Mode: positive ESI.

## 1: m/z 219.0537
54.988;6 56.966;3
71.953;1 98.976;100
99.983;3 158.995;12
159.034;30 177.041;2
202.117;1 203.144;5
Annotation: Likely metal adduct ion. Confidence 0.60. RT 5.3 min.

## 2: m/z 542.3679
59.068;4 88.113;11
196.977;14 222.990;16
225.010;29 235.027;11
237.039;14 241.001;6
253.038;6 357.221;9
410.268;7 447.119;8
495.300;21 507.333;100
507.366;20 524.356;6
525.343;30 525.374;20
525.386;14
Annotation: Losses from the precursor: NH3 to 525.343, H2O + NH3 to 507.333. Fragments with one fitting formula: 88.113 C5H14N+. RT 5.4 min.

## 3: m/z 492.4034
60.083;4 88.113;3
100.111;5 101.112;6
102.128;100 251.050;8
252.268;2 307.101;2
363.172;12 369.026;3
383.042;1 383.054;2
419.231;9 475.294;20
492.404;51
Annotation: Fragments with one fitting formula: 102.128 C6H16N+. Candidate ion formulas, none certain: C30H54NO4+ (score 0.47, explains 46%). RT 6.1 min.

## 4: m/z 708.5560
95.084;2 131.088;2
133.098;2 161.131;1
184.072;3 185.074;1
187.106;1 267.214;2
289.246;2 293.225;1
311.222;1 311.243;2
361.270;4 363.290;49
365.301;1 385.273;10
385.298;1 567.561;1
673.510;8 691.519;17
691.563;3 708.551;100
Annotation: Ion C45H74NO5+, likely [M+NH4]+ of C45H70O5; structure open. Confidence 0.89. RT 7.2 min.
Peak assignments: 708.551 = C45H74NO5+ precursor; 385.273 = C25H37O3+; 363.290 = C23H39O3+

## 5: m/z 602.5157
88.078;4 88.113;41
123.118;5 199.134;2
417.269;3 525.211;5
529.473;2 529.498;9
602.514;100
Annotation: Fragments with one fitting formula: 123.118 C9H15+, 88.113 C5H14N+. Candidate ion formulas, none certain: C38H68NO4+ (score 0.15, explains 64%). RT 7.3 min.

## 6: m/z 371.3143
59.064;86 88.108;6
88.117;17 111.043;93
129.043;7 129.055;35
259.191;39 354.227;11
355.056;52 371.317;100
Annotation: [M+H]+ of C22H42O4; best candidate, uncertain: Di(2-ethylhexyl) adipate, CCCCC(CC)COC(=O)CCCCC(=O)OCC(CC)CCCC. Confidence 0.58. RT 7.3 min.
Candidates for C22H42O4 [M+H]+, with the chance of each: 58% Di(2-ethylhexyl) adipate, CCCCC(CC)COC(=O)CCCCC(=O)OCC(CC)CCCC; 11% Dioctyl adipate, CCCCCCCCOC(=O)CCCCC(=O)OCCCCCCCC; 4% 6-hexadecoxy-6-oxohexanoic acid, CCCCCCCCCCCCCCCCOC(=O)CCCCC(=O)O; 27% something else
Peak assignments: 371.317 = C22H43O4+ precursor; 259.191 = C14H27O4+; 129.055 = C6H9O3+; 111.043 = C6H7O2+

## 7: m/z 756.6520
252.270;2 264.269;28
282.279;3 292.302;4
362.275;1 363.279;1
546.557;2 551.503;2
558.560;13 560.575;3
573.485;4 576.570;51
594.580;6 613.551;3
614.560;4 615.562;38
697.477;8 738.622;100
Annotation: Candidate ion formulas, none certain: C48H86NO5+ (score 0.16, explains 93%). RT 7.3 min.

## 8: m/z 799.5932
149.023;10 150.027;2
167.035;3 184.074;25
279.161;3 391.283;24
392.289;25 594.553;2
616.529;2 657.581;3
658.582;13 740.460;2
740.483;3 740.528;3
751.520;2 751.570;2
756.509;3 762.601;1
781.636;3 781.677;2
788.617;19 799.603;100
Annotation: Losses from the precursor: C3H9N to 740.528, C2H8NO4P to 658.582. RT 7.8 min.

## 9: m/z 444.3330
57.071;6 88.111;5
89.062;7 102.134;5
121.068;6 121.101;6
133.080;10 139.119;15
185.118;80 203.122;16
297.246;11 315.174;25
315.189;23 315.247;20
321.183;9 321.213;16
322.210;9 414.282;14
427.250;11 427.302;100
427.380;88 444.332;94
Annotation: Fragments with one fitting formula: 121.101 C9H13+, 57.071 C4H9+. RT 7.8 min.

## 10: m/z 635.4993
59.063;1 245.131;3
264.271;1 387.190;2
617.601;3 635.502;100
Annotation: Composition C37H72KO5+; not identified further. Another ion of the same compound would help confirm this. RT 8.4 min.

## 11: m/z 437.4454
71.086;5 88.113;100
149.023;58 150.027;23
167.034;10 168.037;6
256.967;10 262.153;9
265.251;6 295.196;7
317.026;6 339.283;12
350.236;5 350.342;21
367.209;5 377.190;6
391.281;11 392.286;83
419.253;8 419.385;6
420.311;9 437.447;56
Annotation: Fragments with one fitting formula: 88.113 C5H14N+, 71.086 C5H11+. RT 8.5 min.

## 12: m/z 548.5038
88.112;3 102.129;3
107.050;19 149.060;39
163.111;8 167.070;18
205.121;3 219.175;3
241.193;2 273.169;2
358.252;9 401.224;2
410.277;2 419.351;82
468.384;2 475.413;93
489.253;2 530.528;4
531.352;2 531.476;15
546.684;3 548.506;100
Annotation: Likely Irganox 1076, CCCCCCCCCCCCCCCCCCOC(=O)CCc1cc(C(C)(C)C)c(O)c(C(C)(C)C)c1 or a close isomer (C35H62O3, [M+NH4]+). Class: Fatty Acyls. Confidence 0.89. RT 8.6 min.
Candidates for C35H62O3 [M+NH4]+, with the chance of each: 41% Irganox 1076, CCCCCCCCCCCCCCCCCCOC(=O)CCc1cc(C(C)(C)C)c(O)c(C(C)(C)C)c1; 59% something else
Peak assignments: 548.506 = C35H66NO3+ precursor; 531.476 = C35H63O3+ (NH3 lost); 475.413 = C31H55O3+ (C4H11N lost); 419.351 = C27H47O3+; 167.070 = C9H11O3+; 163.111 = C11H15O+; 149.060 = C9H9O2+; 107.050 = C7H7O+

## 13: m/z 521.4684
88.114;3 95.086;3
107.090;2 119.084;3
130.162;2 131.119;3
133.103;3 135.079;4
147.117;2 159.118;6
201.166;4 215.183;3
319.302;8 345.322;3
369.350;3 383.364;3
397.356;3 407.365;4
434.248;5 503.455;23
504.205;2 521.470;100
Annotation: Candidate ion formulas, none certain: C32H61N2O3+ (score 0.56, explains 54%). If right, neutral C32H60N2O3, [M+H]+. Assuming C32H61N2O3+: fragments: 503.455 C32H59N2O2+, 383.364 C23H47N2O2+, 369.350 C22H45N2O2+, 319.302 C22H39O+, 147.117 C11H15+, 131.119 C6H15N2O+, 95.086 C7H11+. RT 9.0 min.

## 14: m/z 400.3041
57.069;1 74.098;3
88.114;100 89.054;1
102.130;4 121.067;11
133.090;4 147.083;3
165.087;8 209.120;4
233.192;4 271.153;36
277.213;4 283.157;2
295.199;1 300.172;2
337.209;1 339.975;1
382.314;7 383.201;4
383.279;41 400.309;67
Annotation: Best ion formula, uncertain: C22H42NO5+. The call may need more than this one scan. RT 9.1 min.

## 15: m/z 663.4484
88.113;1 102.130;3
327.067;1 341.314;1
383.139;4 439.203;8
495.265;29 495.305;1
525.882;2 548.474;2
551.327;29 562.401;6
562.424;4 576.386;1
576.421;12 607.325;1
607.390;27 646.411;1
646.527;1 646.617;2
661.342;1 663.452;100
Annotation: Likely Tris(2,4-di-tert-butylphenyl)phosphate, CC(C)(C)c1ccc(OP(=O)(Oc2ccc(C(C)(C)C)cc2C(C)(C)C)Oc2ccc(C(C)(C)C)cc2C(C)(C)C)c(C(C)(C)C)c1 or a close isomer (C42H63O4P, [M+H]+). Confidence 0.71. RT 9.5 min.
Candidates for C42H63O4P [M+H]+, with the chance of each: 19% Tris(2,4-di-tert-butylphenyl)phosphate, CC(C)(C)c1ccc(OP(=O)(Oc2ccc(C(C)(C)C)cc2C(C)(C)C)Oc2ccc(C(C)(C)C)cc2C(C)(C)C)c(C(C)(C)C)c1; 8% tris(3,5-ditert-butylphenyl) phosphate, CC(C)(C)c1cc(OP(=O)(Oc2cc(C(C)(C)C)cc(C(C)(C)C)c2)Oc2cc(C(C)(C)C)cc(C(C)(C)C)c2)cc(C(C)(C)C)c1; 6% tris(2,5-ditert-butylphenyl) phosphate, CC(C)(C)c1ccc(C(C)(C)C)c(OP(=O)(Oc2cc(C(C)(C)C)ccc2C(C)(C)C)Oc2cc(C(C)(C)C)ccc2C(C)(C)C)c1; 5% tris(3,4-ditert-butylphenyl) phosphate, CC(C)(C)c1ccc(OP(=O)(Oc2ccc(C(C)(C)C)c(C(C)(C)C)c2)Oc2ccc(C(C)(C)C)c(C(C)(C)C)c2)cc1C(C)(C)C; 4% tris(2,3-ditert-butylphenyl) phosphate, CC(C)(C)c1cccc(OP(=O)(Oc2cccc(C(C)(C)C)c2C(C)(C)C)Oc2cccc(C(C)(C)C)c2C(C)(C)C)c1C(C)(C)C; 58% something else
Peak assignments: 663.452 = C42H64O4P+ precursor; 607.390 = C38H56O4P+ (C4H8 lost); 551.327 = C34H48O4P+; 495.265 = C30H40O4P+; 439.203 = C26H32O4P+; 383.139 = C22H24O4P+

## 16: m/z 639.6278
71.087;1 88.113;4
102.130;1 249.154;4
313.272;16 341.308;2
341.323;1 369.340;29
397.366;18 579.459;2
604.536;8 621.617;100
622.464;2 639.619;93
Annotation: Losses from the precursor: H2O to 621.617. Candidate ion formulas, none certain: C41H83O4+ (score 0.94, explains 52%). If right, neutral C41H82O4, [M+H]+. Assuming C41H83O4+: fragment formulas: 621.617 C41H81O3+, 397.366 C25H49O3+, 313.272 C19H37O3+. RT 9.6 min.

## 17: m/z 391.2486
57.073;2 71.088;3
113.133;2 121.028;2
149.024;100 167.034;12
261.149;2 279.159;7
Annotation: Candidate ion formulas, none certain: C23H35O5+ (score 0.27, explains 87%). RT 9.8 min.

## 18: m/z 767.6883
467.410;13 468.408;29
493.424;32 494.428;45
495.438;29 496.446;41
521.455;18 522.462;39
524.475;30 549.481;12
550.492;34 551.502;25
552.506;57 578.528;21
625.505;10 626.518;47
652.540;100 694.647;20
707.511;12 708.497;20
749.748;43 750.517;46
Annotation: Best ion formula, uncertain: C47H92NO6+. What was isolated is the M+1 isotope of that ion. RT 9.9 min.

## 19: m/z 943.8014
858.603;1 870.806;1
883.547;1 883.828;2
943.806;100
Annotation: Best ion formula, uncertain: C61H108NaO5+. RT 11.1 min.

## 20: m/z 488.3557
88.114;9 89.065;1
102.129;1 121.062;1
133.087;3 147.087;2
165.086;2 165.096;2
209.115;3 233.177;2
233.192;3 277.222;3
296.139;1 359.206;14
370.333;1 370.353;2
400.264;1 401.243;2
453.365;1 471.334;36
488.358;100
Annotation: Best ion formula, uncertain: C26H50NO7+. The call may need more than this one scan. Confidence 0.71. RT 11.1 min.
Candidates for C26H46O7 [M+NH4]+, with the chance of each: 47% CC(C)(C)CC(C)(C)c1ccc(OCCOCCOCCOCCOCCOCCO)cc1; 53% something else
Peak assignments: 488.358 = C26H50NO7+ precursor; 471.334 = C26H47O7+ (NH3 lost); 359.206 = C18H31O7+; 233.192 = C16H25O+

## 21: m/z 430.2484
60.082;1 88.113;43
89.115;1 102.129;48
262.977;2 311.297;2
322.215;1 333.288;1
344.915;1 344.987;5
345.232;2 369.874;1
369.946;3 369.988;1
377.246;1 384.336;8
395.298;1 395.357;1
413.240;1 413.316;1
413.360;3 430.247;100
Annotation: Fragments with one fitting formula: 102.129 C6H16N+, 88.113 C5H14N+. Candidate ion formulas, none certain: C27H32N3O2+ (score 0.15, explains 47%). RT 11.8 min.

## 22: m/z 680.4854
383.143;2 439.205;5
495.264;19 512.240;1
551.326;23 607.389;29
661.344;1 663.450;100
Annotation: Likely Tris(2,4-di-tert-butylphenyl)phosphate, CC(C)(C)c1ccc(OP(=O)(Oc2ccc(C(C)(C)C)cc2C(C)(C)C)Oc2ccc(C(C)(C)C)cc2C(C)(C)C)c(C(C)(C)C)c1 or a close isomer (C42H63O4P, [M+NH4]+). Confidence 0.75. RT 12.1 min.
Candidates for C42H63O4P [M+NH4]+, with the chance of each: 36% Tris(2,4-di-tert-butylphenyl)phosphate, CC(C)(C)c1ccc(OP(=O)(Oc2ccc(C(C)(C)C)cc2C(C)(C)C)Oc2ccc(C(C)(C)C)cc2C(C)(C)C)c(C(C)(C)C)c1; 64% something else
Peak assignments: 663.450 = C42H64O4P+ (NH3 lost); 607.389 = C38H56O4P+ (C4H11N lost); 551.326 = C34H48O4P+; 495.264 = C30H40O4P+; 439.205 = C26H32O4P+

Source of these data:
Run type: pooled QC
Data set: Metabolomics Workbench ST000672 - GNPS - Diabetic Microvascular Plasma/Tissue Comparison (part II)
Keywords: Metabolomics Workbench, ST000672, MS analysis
